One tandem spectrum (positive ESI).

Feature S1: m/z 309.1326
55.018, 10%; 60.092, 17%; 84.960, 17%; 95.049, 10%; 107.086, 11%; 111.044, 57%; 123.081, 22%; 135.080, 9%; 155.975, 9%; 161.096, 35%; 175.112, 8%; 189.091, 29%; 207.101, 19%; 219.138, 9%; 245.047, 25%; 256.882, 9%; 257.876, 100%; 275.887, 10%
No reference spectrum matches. No confident formula. Fragments with one fitting formula: 135.080 C9H11O+, 123.081 C8H11O+, 111.044 C6H7O2+, 107.086 C8H11+, 95.049 C6H7O+, 55.018 C3H3O+. RT 0.4 min.

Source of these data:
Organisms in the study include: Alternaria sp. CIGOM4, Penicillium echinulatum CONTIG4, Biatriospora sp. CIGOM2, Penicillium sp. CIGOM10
Mass spectrometer: Q Exactive Plus
Sample: material: rice culture organic extract
Title: CIGOM SELECTED 15 g 20210726 MASSIVE
Keywords: marine fungi, deep-sea sediments, metabolomics
